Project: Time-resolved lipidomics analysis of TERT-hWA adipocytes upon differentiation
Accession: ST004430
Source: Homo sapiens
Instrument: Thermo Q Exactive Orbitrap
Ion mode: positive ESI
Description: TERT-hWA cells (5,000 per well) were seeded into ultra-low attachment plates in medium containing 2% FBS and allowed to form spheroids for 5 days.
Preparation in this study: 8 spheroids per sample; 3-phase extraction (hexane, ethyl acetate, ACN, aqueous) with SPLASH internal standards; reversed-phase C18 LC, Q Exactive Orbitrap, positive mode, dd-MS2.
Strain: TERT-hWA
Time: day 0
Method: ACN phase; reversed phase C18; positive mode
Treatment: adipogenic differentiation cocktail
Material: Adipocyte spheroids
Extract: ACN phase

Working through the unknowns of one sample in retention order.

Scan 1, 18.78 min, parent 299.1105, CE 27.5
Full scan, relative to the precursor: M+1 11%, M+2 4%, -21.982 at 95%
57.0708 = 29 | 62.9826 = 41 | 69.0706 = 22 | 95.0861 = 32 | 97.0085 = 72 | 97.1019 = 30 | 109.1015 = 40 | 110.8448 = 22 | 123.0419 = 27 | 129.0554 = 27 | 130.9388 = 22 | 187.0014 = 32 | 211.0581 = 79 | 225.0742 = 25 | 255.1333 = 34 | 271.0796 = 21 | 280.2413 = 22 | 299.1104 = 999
Losses from the precursor: C2H4 to 271.0796. Fragment formulas: 211.0581 C8H12NaO5+, 109.1015 C8H13+. Tentative composition C12H20NaO7+.

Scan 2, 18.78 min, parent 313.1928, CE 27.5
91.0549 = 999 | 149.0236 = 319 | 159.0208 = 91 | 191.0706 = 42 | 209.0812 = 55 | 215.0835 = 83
By mass alone: 91.0549 C7H7+. Formula candidates: C17H30O3P+, score 0.22. The spectrum may be mixed.

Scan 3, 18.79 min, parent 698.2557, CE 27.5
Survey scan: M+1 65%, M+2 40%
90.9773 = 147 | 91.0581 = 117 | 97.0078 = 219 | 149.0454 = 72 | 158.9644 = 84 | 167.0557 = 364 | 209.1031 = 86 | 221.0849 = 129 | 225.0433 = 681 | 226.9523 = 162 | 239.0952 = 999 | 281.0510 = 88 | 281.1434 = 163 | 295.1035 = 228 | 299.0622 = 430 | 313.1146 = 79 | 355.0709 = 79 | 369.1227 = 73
Reads as siloxane background ion. Estimated probability 0.95.

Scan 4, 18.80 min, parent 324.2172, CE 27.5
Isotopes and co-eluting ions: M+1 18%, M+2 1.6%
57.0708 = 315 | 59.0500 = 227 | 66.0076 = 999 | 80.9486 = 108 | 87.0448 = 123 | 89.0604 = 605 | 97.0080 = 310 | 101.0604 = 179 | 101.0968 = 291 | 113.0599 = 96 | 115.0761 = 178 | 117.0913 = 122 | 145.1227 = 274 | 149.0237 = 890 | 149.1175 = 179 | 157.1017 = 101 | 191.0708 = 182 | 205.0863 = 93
Tentative composition C18H30NO4+. Estimated probability 0.77.

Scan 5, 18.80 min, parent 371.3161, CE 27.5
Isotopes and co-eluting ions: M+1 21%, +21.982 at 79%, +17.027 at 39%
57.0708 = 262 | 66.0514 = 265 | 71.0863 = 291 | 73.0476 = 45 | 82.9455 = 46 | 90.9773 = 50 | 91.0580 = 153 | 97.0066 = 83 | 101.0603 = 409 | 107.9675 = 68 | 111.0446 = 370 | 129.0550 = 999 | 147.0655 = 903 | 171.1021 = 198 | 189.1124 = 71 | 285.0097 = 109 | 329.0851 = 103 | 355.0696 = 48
Peaks explained: 147.0655 C6H11O4+, 129.0550 C6H9O3+, 111.0446 C6H7O2+, 101.0603 C5H9O2+. [M+H]+ of C22H42O4, probably Di(2-ethylhexyl) adipate, CCCCC(CC)COC(=O)CCCCC(=O)OCC(CC)CCCC. Likely class: Fatty Acyls. Estimated probability 0.86.
Candidates for C22H42O4 [M+H]+, with the chance of each: Di(2-ethylhexyl) adipate, CCCCC(CC)COC(=O)CCCCC(=O)OCC(CC)CCCC: 86% | none of these: 14%

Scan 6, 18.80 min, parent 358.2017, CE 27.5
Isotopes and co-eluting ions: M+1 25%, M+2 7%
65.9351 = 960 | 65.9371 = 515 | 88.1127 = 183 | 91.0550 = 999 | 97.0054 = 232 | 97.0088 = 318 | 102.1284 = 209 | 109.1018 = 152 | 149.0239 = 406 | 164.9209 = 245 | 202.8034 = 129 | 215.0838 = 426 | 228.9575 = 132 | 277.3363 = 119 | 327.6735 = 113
Tentative composition C21H28NO4+. Much of the strong signal is not assigned to this ion.

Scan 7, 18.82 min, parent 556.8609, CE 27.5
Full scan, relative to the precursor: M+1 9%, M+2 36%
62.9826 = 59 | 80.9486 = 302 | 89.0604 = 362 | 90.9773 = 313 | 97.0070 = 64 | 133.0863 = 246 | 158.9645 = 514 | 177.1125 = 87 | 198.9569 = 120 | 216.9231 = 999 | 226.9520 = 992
Reads as inorganic or metal-containing ion. Estimated probability 0.80.

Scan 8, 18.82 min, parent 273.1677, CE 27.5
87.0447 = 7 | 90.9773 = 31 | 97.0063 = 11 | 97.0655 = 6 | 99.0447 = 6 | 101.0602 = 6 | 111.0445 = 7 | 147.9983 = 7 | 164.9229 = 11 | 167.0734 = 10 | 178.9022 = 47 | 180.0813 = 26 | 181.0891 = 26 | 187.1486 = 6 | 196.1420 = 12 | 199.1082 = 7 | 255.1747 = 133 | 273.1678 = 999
The ion is C12H26NaO5+. This ion alone may not settle the call. The spectrum may be mixed.
